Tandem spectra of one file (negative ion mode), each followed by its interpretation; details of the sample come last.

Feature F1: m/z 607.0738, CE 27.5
| 59.0138 | 233 | C2H3O2-
| 96.9600 | 213 |
| 107.0140 | 220 |
| 125.0246 | 293 | C6H5O3-
| 151.0039 | 536 |
| 169.0148 | 296 | C7H5O5-
| 178.9987 | 1000 |
| 209.1184 | 516 |
| 259.0251 | 240 | C13H7O6-
| 283.0251 | 535 |
| 287.0202 | 207 |
| 409.0568 | 405 | C21H13O9-
| 463.0315 | 409 |
| 481.0418 | 521 | C23H13O12-
-> C29H19O15-; most likely C29H20O15 as [M-H]-. No structure assigned. (p = 0.85).

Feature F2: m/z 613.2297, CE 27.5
| 121.0297 | 50 | C7H5O2-
| 122.0375 | 159 | C7H6O2-•
| 149.0246 | 165 | C8H5O3-
| 150.0324 | 954 | C8H6O3-•
| 151.0038 | 48 |
| 165.0195 | 131 | C8H5O4-
| 165.0559 | 1000 | C9H9O3-
| 166.0274 | 99 |
| 180.0430 | 136 | C9H8O4-•
| 181.0508 | 126 | C9H9O4-
| 195.0665 | 669 | C10H11O4-
| 225.0769 | 76 | C11H13O5-
| 387.1478 | 89 |
| 417.1557 | 123 | C22H25O8-
-> [M-H]- of C32H38O12; a weak lead is buddlenol C, COc1cc(C(O)C(CO)Oc2c(OC)cc(C3OCC4C(c5cc(OC)c(O)c(OC)c5)OCC34)cc2OC)ccc1O or something close to it. Likely class: Furanoid lignans. (p = 0.52).
Structure candidates for C32H38O12 [M-H]-, most likely first: buddlenol C, COc1cc(C(O)C(CO)Oc2c(OC)cc(C3OCC4C(c5cc(OC)c(O)c(OC)c5)OCC34)cc2OC)ccc1O, p=38%; COc1cc(OC(CO)C(O)c2cc(OC)c(O)c(OC)c2)ccc1C1OCC2C(c3cc(OC)c(O)c(OC)c3)OCC12, p=3%; none of these, p=59%

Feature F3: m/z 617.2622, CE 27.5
| 136.0770 | 274 | C8H10NO-
| 197.1087 | 133 | C13H13N2-
| 199.0878 | 166 | C12H11N2O-
| 213.1400 | 237 | C14H17N2-
| 239.1191 | 1000 | C15H15N2O-
| 308.1773 | 233 | C19H22N3O-
| 362.1877 | 959 | C22H24N3O2-
| 380.1983 | 642 | C22H26N3O3-
| 406.1774 | 358 | C23H24N3O4-
| 410.2083 | 107 | C23H28N3O4-
| 424.1880 | 737 | C23H26N3O5-
| 543.2616 | 157 | C31H35N4O5-
| 587.2520 | 200 | C32H35N4O7-
| 617.2622 | 120 | C33H37N4O8- precursor
-> C33H37N4O8-; most likely C33H38N4O8 as [M-H]-. No structure assigned. (p = 0.87).

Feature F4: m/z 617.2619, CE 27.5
| 148.0406 | 218 | C8H6NO2-
| 149.0484 | 106 | C8H7NO2-•
| 150.0562 | 257 | C8H8NO2-
| 174.0435 | 322 | C9H6N2O2-•
| 189.0670 | 126 | C10H9N2O2-
| 190.0748 | 331 | C10H10N2O2-•
| 231.0772 | 143 | C12H11N2O3-
| 232.0854 | 483 | C12H12N2O3-•
| 244.0827 | 135 | C10H14NO6-
| 299.1404 | 132 | C17H19N2O3-
| 382.1776 | 374 | C21H24N3O4-
| 436.1875 | 201 | C24H26N3O5-
| 454.1986 | 1000 | C24H28N3O6-
| 617.2623 | 226 | C33H37N4O8- precursor
-> Best ion formula, uncertain: C33H37N4O8-. (p = 0.59).

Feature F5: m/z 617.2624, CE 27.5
| 148.0407 | 231 | C8H6NO2-
| 149.0485 | 137 | C8H7NO2-•
| 150.0562 | 310 | C8H8NO2-
| 171.1029 | 308 | C9H15O3-
| 174.0434 | 309 | C9H6N2O2-•
| 189.0668 | 155 | C10H9N2O2-
| 190.0750 | 381 | C10H10N2O2-•
| 209.1185 | 230 | C12H17O3-
| 231.0775 | 149 | C12H11N2O3-
| 232.0853 | 486 | C12H12N2O3-•
| 382.1776 | 378 | C21H24N3O4-
| 436.1884 | 230 | C24H26N3O5-
| 454.1986 | 1000 | C24H28N3O6-
| 617.2626 | 279 | C33H37N4O8- precursor
-> Best ion formula, uncertain: C33H37N4O8-. (p = 0.59).

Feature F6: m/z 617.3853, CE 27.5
| 117.0348 | 298 | C8H5O-
| 119.0503 | 71 | C8H7O-
| 145.0297 | 977 | C9H5O2-
| 617.3851 | 1000 | C39H53O6- precursor
-> [M-H]- of C39H54O6; a weak lead is 3-O-E-p-coumaroyl alphitolic acid, C=C(C)C1CCC2(C(=O)O)CCC3(C)C(CCC4C5(C)CC(O)C(OC(=O)C=Cc6ccc(O)cc6)C(C)(C)C5CCC43C)C12 or something close to it. Likely class: Prenol lipids. (p = 0.66).
Structure candidates for C39H54O6 [M-H]-, most likely first: 3-O-cis-Coumaroylmaslinic acid, CC1(C)CCC2(C(=O)O)CCC3(C)C(=CCC4C5(C)CC(O)C(OC(=O)C=Cc6ccc(O)cc6)C(C)(C)C5CCC43C)C2C1, p=10%; CC1CCC2(C(=O)O)CCC3(C)C(=CCC4C5(C)CC(O)C(OC(=O)C=Cc6ccc(O)cc6)C(C)(C)C5CCC43C)C2C1C, p=5%; 3-O-E-p-coumaroyl alphitolic acid, C=C(C)C1CCC2(C(=O)O)CCC3(C)C(CCC4C5(C)CC(O)C(OC(=O)C=Cc6ccc(O)cc6)C(C)(C)C5CCC43C)C12, p=5%; CC1CC(C(=O)O)C2CCC3(C)C(=CCC4C5(C)CC(O)C(OC(=O)C=Cc6ccc(O)cc6)C(C)(C)C5CCC43C)C2C1C, p=4%; none of these, p=76%

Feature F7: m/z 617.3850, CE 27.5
| 117.0347 | 305 | C8H5O-
| 119.0505 | 80 | C8H7O-
| 145.0296 | 1000 | C9H5O2-
| 617.3847 | 965 | C39H53O6- precursor
-> [M-H]- of C39H54O6; a weak lead is 3-O-E-p-coumaroyl alphitolic acid, C=C(C)C1CCC2(C(=O)O)CCC3(C)C(CCC4C5(C)CC(O)C(OC(=O)C=Cc6ccc(O)cc6)C(C)(C)C5CCC43C)C12 or something close to it. Likely class: Prenol lipids. (p = 0.66).
Structure candidates for C39H54O6 [M-H]-, most likely first: 3-O-cis-Coumaroylmaslinic acid, CC1(C)CCC2(C(=O)O)CCC3(C)C(=CCC4C5(C)CC(O)C(OC(=O)C=Cc6ccc(O)cc6)C(C)(C)C5CCC43C)C2C1, p=10%; CC1CCC2(C(=O)O)CCC3(C)C(=CCC4C5(C)CC(O)C(OC(=O)C=Cc6ccc(O)cc6)C(C)(C)C5CCC43C)C2C1C, p=5%; 3-O-E-p-coumaroyl alphitolic acid, C=C(C)C1CCC2(C(=O)O)CCC3(C)C(CCC4C5(C)CC(O)C(OC(=O)C=Cc6ccc(O)cc6)C(C)(C)C5CCC43C)C12, p=5%; CC1CC(C(=O)O)C2CCC3(C)C(=CCC4C5(C)CC(O)C(OC(=O)C=Cc6ccc(O)cc6)C(C)(C)C5CCC43C)C2C1C, p=4%; none of these, p=76%

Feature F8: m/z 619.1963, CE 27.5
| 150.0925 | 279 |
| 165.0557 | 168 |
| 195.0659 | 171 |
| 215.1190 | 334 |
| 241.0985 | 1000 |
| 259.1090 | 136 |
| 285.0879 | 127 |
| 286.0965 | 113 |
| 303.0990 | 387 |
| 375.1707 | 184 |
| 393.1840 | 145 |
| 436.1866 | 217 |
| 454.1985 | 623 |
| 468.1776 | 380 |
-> Tentative formulas, best first: C29H35N2O11S-, score 0.26. Small ions: 150.0925 C9H12NO-.

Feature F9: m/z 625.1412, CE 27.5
| 110.0011 | 101 |
| 125.0241 | 62 | C6H5O3-
| 139.0040 | 130 |
| 165.9910 | 119 |
| 166.9984 | 63 |
| 169.0147 | 62 | C7H5O5-
| 178.9987 | 101 |
| 243.0309 | 57 | C13H7O5-
| 270.0181 | 63 |
| 271.0250 | 269 |
| 287.0202 | 256 |
| 316.0226 | 499 | C15H8O8-•
| 317.0301 | 234 | C15H9O8-
| 625.1417 | 1000 | C27H29O17- precursor
-> Likely myricetin-3-rutinoside, CC1OC(OCC2OC(Oc3c(-c4cc(O)c(O)c(O)c4)oc4cc(O)cc(O)c4c3=O)C(O)C(O)C2O)C(O)C(O)C1O or a close isomer (C27H30O17, [M-H]-). Likely class: Flavonoids. (p = 0.75).

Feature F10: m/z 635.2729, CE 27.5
| 148.0406 | 371 | C8H6NO2-
| 150.0563 | 212 | C8H8NO2-
| 161.0485 | 578 | C9H7NO2-•
| 175.0513 | 525 | C9H7N2O2-
| 190.0748 | 119 | C10H10N2O2-•
| 233.0933 | 245 | C12H13N2O3-
| 244.0983 | 1000 | C14H14NO3-
| 288.0882 | 141 | C15H14NO5-
| 305.1146 | 380 | C15H17N2O5-
| 338.1144 | 161 | C18H16N3O4-
| 442.1985 | 153 | C23H28N3O6-
| 468.1778 | 607 | C24H26N3O7-
| 472.2093 | 159 | C24H30N3O7-
| 605.2624 | 158 | C32H37N4O8-
-> Best ion formula, uncertain: C33H39N4O9-. (p = 0.59).

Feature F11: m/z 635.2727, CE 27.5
| 148.0406 | 322 | C8H6NO2-
| 150.0560 | 203 | C8H8NO2-
| 160.0403 | 107 | C9H6NO2-
| 161.0484 | 609 | C9H7NO2-•
| 175.0514 | 504 | C9H7N2O2-
| 203.0460 | 106 | C10H7N2O3-
| 233.0932 | 275 | C12H13N2O3-
| 244.0985 | 1000 | C14H14NO3-
| 288.0877 | 157 | C15H14NO5-
| 305.1149 | 340 | C15H17N2O5-
| 338.1163 | 158 |
| 442.1996 | 101 | C23H28N3O6-
| 468.1779 | 690 | C24H26N3O7-
| 472.2088 | 167 | C24H30N3O7-
-> Best ion formula, uncertain: C33H39N4O9-. (p = 0.59).

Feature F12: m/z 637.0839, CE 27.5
| 59.0139 | 149 | C2H3O2-
| 267.0307 | 92 |
| 295.0252 | 120 |
| 311.0201 | 154 |
| 313.0356 | 241 | C16H9O7-
| 367.0091 | 146 |
| 385.0204 | 1000 |
| 407.0417 | 129 | C21H11O9-
| 431.0404 | 93 |
| 449.0518 | 270 | C23H13O10-
| 475.0302 | 111 |
| 493.0419 | 361 | C24H13O12-
| 511.0513 | 105 | C24H15O13-
| 577.2711 | 120 |
-> [M-H]- of C30H22O16; a weak lead is O=C1c2c(O)cc(O)cc2OC(c2cc(O)c(O)c(O)c2-c2c(C3Oc4cc(O)cc(O)c4C(=O)C3O)cc(O)c(O)c2O)C1O or something close to it. (p = 0.50).
Structure candidates for C30H22O16 [M-H]-, most likely first: O=C1c2c(O)cc(O)cc2OC(c2cc(O)c(O)c(O)c2-c2c(C3Oc4cc(O)cc(O)c4C(=O)C3O)cc(O)c(O)c2O)C1O, p=20%; O=C1c2c(O)cc(O)cc2OC(c2c(-c3cc(O)c(O)c(O)c3C3Oc4cc(O)cc(O)c4C(=O)C3O)cc(O)c(O)c2O)C1O, p=4%; none of these, p=76%

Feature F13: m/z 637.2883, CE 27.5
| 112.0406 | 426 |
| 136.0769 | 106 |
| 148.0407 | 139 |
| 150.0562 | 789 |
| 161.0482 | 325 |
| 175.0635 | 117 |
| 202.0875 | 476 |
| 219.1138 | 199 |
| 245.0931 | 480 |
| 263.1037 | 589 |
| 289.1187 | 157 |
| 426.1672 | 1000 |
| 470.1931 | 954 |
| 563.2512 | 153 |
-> Tentative formulas, best first: C33H41N4O9-, score 0.08. Small ions: 136.0769 C8H10NO-, 112.0406 C5H6NO2-.

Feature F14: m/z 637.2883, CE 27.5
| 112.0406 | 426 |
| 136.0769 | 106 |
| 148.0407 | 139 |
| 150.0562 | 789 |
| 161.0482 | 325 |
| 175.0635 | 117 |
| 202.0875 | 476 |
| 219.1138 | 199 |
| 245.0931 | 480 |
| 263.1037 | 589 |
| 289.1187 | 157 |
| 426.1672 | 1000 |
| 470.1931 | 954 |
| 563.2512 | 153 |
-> Tentative formulas, best first: C33H41N4O9-, score 0.08. Small ions: 136.0769 C8H10NO-, 112.0406 C5H6NO2-.

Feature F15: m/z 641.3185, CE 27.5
| 59.0139 | 117 | C2H3O2-
| 61.9884 | 95 |
| 71.0138 | 86 | C3H3O2-
| 109.0660 | 221 | C7H9O-
| 163.1130 | 127 | C11H15O-
| 197.1185 | 1000 | C11H17O3-
| 207.1029 | 568 | C12H15O3-
| 211.1341 | 273 | C12H19O3-
| 225.1134 | 256 | C12H17O4-
| 253.0928 | 91 | C9H17O8-
| 387.2171 | 106 | C23H31O5-
| 461.2034 | 83 | C21H33O11-
| 623.3076 | 213 | C32H47O12-
| 641.3176 | 254 | C32H49O13- precursor
-> C32H49O13-; most likely C32H50O13 as [M-H]-. No structure assigned. (p = 0.76).

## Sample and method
Organism listed for the study: Stachyurus yunnanensis
Acquired on: Q Exactive
Project: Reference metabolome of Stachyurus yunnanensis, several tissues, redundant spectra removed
